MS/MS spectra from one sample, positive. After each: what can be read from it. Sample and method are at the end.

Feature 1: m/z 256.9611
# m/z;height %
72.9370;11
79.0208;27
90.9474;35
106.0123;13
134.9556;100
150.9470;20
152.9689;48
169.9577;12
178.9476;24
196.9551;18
Likely inorganic or metal-containing ion. Confidence 0.80. tR 8.0 min.

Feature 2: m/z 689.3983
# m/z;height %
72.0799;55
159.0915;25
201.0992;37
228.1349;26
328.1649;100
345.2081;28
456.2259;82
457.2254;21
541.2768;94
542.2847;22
Tentative composition C33H53N8O8+. This ion alone may not settle the call. Confidence 0.73. tR 2.7 min.

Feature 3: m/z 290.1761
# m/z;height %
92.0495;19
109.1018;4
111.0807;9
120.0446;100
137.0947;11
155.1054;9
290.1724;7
Peaks explained: 155.1054 C9H15O2+, 137.0947 C9H13O+, 120.0446 C7H6NO+, 111.0807 C7H11O+, 109.1018 C8H13+, 92.0495 C6H6N+. Tentative composition C17H24NO3+. Confidence 0.76. tR 3.0 min.

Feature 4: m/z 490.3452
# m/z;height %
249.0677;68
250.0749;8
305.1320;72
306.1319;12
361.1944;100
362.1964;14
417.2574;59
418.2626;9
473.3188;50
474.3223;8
Losses from the precursor: NH3 to 473.3188. Assigned ions: 473.3188 C29H46O3P+, 417.2574 C25H38O3P+, 361.1944 C21H30O3P+, 305.1320 C17H22O3P+. Tentative composition C29H49NO3P+. Confidence 0.66. tR 5.2 min.
Ranked candidates for C29H45O3P [M+NH4]+: 28% CC(C)(C)c1ccc(OP(C)(=O)Oc2ccc(C(C)(C)C)cc2C(C)(C)C)c(C(C)(C)C)c1 | 14% bis(2,4-ditert-butylphenyl) methyl phosphite, COP(Oc1ccc(C(C)(C)C)cc1C(C)(C)C)Oc1ccc(C(C)(C)C)cc1C(C)(C)C | 5% Cc1cc(C(C)(C)C)c(OP(O)Oc2ccc(C(C)(C)C)cc2C(C)(C)C)c(C(C)(C)C)c1 | 53% other

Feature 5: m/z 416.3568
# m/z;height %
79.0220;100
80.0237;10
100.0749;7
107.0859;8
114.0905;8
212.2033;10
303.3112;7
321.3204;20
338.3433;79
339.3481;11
Tentative composition C27H46NO2+. A better scan would help confirm this. Some main peaks are unassigned, so the spectrum may be mixed. tR 5.2 min.

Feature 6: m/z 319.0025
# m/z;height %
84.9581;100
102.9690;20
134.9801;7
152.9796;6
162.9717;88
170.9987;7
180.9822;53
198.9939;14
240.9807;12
Likely inorganic or metal-containing ion. Confidence 0.80. tR 8.0 min.

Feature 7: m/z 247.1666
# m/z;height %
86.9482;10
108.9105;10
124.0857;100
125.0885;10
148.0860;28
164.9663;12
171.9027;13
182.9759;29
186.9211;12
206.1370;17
Tentative composition C12H19N6+. A better scan would help confirm this. Confidence 0.68. tR 7.8 min.

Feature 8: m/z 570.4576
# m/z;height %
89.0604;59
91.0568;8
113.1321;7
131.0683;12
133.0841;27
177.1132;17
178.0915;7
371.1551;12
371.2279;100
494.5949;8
Assigned ions: 371.2279 C16H35O9+, 133.0841 C6H13O3+, 89.0604 C4H9O2+. C29H64NO9+; most likely C29H60O9 as [M+NH4]+. No structure assigned. Confidence 0.88. tR 4.4 min.
Ranked candidates for C29H60O9 [M+NH4]+: 23% CCCCCCCCCCCC(C)OCCOCCOCCOCCOCCOCCOCCOCCO | 6% CCCCCCCCCCCCCOCCOCCOCCOCCOCCOCCOCCOCCO | 3% CCCCCCC(CCCCCC)OCCOCCOCCOCCOCCOCCOCCOCCO (in silico) | 68% other

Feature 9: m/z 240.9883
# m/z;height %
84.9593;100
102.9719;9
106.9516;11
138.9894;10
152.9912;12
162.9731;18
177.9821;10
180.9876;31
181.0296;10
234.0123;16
Likely inorganic or metal-containing ion. Confidence 0.80. tR 7.9 min.

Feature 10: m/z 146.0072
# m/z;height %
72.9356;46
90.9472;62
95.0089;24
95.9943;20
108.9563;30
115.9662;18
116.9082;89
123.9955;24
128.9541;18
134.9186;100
Likely inorganic or metal-containing ion. A better scan would help confirm this. Confidence 0.71. tR 7.9 min.

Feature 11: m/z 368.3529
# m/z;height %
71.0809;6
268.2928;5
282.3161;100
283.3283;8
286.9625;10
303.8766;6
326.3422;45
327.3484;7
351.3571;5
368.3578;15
Losses from the precursor: C2H2O to 326.3422. The ion is C23H46NO2+. A better scan would help confirm this. Confidence 0.92. tR 5.7 min.

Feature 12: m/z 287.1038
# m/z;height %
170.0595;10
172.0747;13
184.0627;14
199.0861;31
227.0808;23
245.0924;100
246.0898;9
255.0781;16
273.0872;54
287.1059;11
Losses from the precursor: CH4O to 255.0781, C2H2O to 245.0924, C2H4O2 to 227.0808. Main product ions: 273.0872 C14H13N2O4+, 245.0924 C13H13N2O3+. Tentative composition C15H15N2O4+. Confidence 0.65. tR 2.2 min.

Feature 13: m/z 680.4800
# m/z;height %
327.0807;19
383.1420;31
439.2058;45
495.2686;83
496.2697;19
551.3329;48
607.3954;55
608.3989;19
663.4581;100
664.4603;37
Losses from the precursor: NH3 to 663.4581. Peaks explained: 663.4581 C42H64O4P+, 607.3954 C38H56O4P+, 495.2686 C30H40O4P+. [M+NH4]+ of C42H63O4P, probably Tris(2,4-di-tert-butylphenyl)phosphate, CC(C)(C)c1ccc(OP(=O)(Oc2ccc(C(C)(C)C)cc2C(C)(C)C)Oc2ccc(C(C)(C)C)cc2C(C)(C)C)c(C(C)(C)C)c1. Class: Organic phosphoric acids and derivatives. Confidence 0.85. tR 6.8 min.
Ranked candidates for C42H63O4P [M+NH4]+: 85% Tris(2,4-di-tert-butylphenyl)phosphate, CC(C)(C)c1ccc(OP(=O)(Oc2ccc(C(C)(C)C)cc2C(C)(C)C)Oc2ccc(C(C)(C)C)cc2C(C)(C)C)c(C(C)(C)C)c1 | 15% other

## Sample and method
Instrument: Maxis II HD Bruker q-TOF
Preparation in this study: Pooled pure compounds per plate column, analysed by LC-ESI-MS/MS on a Maxis II HD Bruker q-TOF in positive mode with one LC method.
Sample metadata: material: 6-(hydroxymethyl)pyridin-3-ol; run type: standard
Study: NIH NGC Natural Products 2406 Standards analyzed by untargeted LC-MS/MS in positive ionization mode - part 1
Keywords: Natural Products, NIH, Standards, Spectral libraries, Pure compounds
Accession: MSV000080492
